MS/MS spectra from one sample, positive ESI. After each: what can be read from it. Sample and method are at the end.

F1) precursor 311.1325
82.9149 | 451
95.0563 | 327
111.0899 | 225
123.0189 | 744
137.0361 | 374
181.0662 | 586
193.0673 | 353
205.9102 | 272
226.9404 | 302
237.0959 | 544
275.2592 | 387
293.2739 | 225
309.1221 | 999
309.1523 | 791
Formula: undetermined. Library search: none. RT 539 s.

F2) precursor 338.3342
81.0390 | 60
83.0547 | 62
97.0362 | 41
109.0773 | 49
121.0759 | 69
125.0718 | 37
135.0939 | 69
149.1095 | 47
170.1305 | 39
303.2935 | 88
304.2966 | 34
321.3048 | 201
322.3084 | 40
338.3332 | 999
Precursor loses NH3 to 321.3048. Small ions: 125.0718 C6H9N2O+, 121.0759 C7H9N2+. Formula: undetermined. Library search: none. RT 545 s.

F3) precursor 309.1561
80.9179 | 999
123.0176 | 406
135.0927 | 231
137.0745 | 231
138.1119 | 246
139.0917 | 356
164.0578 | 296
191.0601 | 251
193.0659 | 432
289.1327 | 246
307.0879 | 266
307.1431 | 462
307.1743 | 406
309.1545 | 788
Formula: undetermined. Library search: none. RT 552 s.

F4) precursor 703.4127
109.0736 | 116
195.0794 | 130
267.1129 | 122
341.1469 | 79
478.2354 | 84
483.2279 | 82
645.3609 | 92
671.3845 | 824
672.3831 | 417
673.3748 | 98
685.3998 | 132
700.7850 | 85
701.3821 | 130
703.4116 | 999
Precursor loses H2O to 685.3998, CH4O to 671.3845. Formula: undetermined. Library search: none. RT 554 s.

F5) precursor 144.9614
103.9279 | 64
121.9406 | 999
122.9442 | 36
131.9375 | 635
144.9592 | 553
Likely inorganic or metal-containing ion. Estimated probability 0.80. RT 559 s.

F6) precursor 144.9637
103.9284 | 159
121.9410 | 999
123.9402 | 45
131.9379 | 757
Likely inorganic or metal-containing ion. Estimated probability 0.80. RT 562 s.

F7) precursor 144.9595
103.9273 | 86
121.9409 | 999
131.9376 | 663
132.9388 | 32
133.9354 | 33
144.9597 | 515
Likely inorganic or metal-containing ion. Estimated probability 0.80. RT 574 s.

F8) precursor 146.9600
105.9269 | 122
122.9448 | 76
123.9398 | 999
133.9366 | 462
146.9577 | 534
Likely inorganic or metal-containing ion. Estimated probability 0.80. RT 575 s.

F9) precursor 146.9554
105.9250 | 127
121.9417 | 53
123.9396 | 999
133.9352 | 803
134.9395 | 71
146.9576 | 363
Likely inorganic or metal-containing ion. Estimated probability 0.80. RT 587 s.

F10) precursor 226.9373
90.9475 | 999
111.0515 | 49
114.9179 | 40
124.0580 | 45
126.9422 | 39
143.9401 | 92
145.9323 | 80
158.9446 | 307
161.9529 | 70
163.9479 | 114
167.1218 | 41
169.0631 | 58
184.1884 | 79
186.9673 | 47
Likely inorganic or metal-containing ion. Estimated probability 0.80. RT 591 s.

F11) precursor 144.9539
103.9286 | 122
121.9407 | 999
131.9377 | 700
Likely inorganic or metal-containing ion. Estimated probability 0.80. RT 597 s.

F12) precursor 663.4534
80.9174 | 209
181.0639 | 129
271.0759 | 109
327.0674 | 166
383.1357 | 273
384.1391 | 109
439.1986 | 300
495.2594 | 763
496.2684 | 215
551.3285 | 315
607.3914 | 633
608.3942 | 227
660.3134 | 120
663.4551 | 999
The ion is C42H64O4P+. A better scan would help confirm this. RT 597 s.

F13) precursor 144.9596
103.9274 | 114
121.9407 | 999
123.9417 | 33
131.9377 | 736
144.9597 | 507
Likely inorganic or metal-containing ion. Estimated probability 0.80. RT 601 s.

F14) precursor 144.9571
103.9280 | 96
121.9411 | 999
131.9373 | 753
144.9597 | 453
Likely inorganic or metal-containing ion. Estimated probability 0.80. RT 604 s.

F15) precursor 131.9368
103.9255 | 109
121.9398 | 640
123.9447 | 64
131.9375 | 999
Likely inorganic or metal-containing ion. Estimated probability 0.80. RT 606 s.

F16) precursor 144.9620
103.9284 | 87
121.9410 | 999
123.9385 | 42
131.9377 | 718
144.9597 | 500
Likely inorganic or metal-containing ion. Estimated probability 0.80. RT 617 s.

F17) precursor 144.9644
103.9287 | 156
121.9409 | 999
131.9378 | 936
Likely inorganic or metal-containing ion. Estimated probability 0.80. RT 618 s.

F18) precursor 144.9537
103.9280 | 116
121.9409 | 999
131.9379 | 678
Likely inorganic or metal-containing ion. Estimated probability 0.80. RT 618 s.

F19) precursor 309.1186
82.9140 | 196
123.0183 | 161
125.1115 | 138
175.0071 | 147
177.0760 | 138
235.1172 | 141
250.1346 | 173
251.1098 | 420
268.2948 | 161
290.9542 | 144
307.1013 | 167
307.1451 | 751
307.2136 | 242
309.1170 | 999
Precursor loses C2H2O3 to 235.1172. Small ions: 123.0183 C5H3N2O2+. Formula: undetermined. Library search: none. RT 619 s.

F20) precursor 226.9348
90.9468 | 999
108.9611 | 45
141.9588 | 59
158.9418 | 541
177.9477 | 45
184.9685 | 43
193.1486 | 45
Likely inorganic or metal-containing ion. A better scan would help confirm this. Estimated probability 0.73. RT 620 s.

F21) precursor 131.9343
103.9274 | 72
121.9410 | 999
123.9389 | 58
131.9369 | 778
Likely inorganic or metal-containing ion. Estimated probability 0.80. RT 622 s.

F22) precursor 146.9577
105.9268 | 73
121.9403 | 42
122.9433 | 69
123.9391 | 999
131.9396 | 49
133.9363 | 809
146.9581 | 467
Likely inorganic or metal-containing ion. Estimated probability 0.80. RT 627 s.

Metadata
Mass spectrometer: maXis
Run type: blank
Dataset: 20200205 FecalKit LCMS Evaluation
